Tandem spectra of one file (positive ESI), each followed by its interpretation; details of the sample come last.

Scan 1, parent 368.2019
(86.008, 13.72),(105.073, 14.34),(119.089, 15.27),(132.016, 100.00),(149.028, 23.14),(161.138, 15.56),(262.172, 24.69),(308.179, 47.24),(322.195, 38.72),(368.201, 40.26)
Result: Losses from the precursor: CH2O2 to 322.195, C2H4O2 to 308.179. Retention time: 4.9 min.

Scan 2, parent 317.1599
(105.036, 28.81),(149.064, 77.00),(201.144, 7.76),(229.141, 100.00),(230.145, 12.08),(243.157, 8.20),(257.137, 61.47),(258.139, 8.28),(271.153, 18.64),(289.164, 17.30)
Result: Losses from the precursor: CO to 289.164, CH2O2 to 271.153, C2H4O2 to 257.137. Retention time: 4.5 min.

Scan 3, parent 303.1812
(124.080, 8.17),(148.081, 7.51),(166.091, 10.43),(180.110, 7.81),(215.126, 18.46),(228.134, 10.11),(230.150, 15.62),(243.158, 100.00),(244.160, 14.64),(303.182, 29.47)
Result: Formula candidates: C15H27O6+ (52% of fragment height). If right, neutral C15H26O6, [M+H]+. Under C15H27O6+: main product ions: 243.158 C13H23O4+, 215.126 C11H19O4+. Losses from the precursor: C2H4O2 to 243.158. Retention time: 4.8 min.

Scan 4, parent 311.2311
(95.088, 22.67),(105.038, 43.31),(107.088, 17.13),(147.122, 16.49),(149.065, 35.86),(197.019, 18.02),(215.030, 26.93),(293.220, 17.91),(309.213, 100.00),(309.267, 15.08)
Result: Losses from the precursor: H2O to 293.220. Retention time: 4.5 min.

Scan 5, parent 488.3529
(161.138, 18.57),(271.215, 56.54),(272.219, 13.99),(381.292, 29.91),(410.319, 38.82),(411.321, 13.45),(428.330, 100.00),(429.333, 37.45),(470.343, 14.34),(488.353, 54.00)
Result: Losses from the precursor: H2O to 470.343, C2H4O2 to 428.330. Retention time: 4.9 min.

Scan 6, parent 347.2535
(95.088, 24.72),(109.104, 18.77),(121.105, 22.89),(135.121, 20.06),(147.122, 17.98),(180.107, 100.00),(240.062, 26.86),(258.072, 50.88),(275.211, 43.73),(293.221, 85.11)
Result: Losses from the precursor: 3 H2O to 293.221. Low-mass fragments fit 95.088 C7H11+. Retention time: 4.5 min.

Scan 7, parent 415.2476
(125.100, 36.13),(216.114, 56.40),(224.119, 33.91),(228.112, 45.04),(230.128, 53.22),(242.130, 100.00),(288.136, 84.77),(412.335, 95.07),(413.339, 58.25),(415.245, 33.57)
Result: Unknown. Retention time: 4.8 min.

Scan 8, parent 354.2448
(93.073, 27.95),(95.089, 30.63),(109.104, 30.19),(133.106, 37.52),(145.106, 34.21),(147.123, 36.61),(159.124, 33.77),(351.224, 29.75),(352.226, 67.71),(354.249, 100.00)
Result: Unassigned. Retention time: 4.7 min.

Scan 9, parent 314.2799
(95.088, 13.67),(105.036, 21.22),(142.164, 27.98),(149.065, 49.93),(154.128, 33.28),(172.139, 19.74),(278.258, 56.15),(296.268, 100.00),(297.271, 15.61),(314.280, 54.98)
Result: Losses from the precursor: H2O to 296.268, 2 H2O to 278.258. Retention time: 4.9 min.

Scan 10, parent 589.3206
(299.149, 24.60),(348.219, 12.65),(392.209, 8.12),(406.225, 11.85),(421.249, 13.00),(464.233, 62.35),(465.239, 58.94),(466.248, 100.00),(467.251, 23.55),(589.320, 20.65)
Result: Unassigned. Retention time: 4.6 min.

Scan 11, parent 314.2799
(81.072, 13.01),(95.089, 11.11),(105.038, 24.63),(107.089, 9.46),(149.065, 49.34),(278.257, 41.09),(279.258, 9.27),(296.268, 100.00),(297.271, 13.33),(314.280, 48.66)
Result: Losses from the precursor: H2O to 296.268, 2 H2O to 278.257. Retention time: 4.9 min.

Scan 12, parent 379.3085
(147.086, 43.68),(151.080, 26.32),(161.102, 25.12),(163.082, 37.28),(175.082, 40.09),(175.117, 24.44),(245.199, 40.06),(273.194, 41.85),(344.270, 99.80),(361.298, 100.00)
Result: Losses from the precursor: H2O to 361.298, H2O + NH3 to 344.270. Retention time: 4.8 min.

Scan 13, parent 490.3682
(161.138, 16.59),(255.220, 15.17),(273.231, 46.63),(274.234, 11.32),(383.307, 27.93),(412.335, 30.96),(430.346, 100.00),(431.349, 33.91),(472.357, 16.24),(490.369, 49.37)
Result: Losses from the precursor: H2O to 472.357, C2H4O2 to 430.346. Retention time: 4.6 min.

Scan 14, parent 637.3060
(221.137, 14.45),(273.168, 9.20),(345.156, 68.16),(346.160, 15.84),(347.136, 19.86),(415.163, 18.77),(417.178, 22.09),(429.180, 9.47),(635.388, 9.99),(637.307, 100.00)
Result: Formula candidates: C29H49O15+ (92% of fragment height). Retention time: 4.7 min.

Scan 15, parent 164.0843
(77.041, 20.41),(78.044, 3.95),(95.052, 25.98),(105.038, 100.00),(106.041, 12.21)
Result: Formula candidates: C5H14N3OS+ (57% of fragment height). Retention time: 4.6 min.

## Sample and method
Sample origin: Homo sapiens
Acquired on: impact
Method: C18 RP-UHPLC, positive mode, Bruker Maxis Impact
Material: Urine
Title: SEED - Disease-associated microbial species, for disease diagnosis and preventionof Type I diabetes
